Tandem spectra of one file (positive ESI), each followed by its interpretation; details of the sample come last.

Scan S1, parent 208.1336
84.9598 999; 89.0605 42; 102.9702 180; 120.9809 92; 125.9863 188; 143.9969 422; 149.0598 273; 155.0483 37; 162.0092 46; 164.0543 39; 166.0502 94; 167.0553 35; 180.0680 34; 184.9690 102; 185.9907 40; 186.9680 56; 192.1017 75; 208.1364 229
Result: Tentative composition C12H18NO2+. Some main peaks are unassigned, so the spectrum may be mixed. tR 1.0 min.

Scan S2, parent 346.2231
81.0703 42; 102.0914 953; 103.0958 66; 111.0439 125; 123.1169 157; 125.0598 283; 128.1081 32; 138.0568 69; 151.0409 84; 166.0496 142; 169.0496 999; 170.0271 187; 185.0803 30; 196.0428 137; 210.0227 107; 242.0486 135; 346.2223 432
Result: Tentative composition C17H32NO6+. tR 1.0 min.
Fragment ions: m/z 81.0703 C6H9+; m/z 102.0914 C5H12NO+; m/z 111.0439 C6H7O2+; m/z 123.1169 C9H15+; m/z 125.0598 C7H9O2+; m/z 166.0496 C8H8NO3+; m/z 169.0496 C8H9O4+; m/z 346.2223 C17H32NO6+ (precursor)

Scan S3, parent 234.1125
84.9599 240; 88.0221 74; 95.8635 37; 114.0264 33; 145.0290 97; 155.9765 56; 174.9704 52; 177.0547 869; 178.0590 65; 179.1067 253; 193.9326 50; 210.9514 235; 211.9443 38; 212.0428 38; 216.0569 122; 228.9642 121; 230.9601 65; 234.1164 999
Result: Ranked ion formulas (unconfirmed): C13H16NO3+ (score 0.28, explains 31%). tR 1.0 min.

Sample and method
Organism: Zea mays
MS platform: Q-Exactive
Preparation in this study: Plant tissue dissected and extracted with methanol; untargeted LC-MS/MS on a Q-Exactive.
Material: corn plant tissue
Treatment: untreated control
Extract: methanol
Dataset: Corn-Bacillus Interaction V
MassIVE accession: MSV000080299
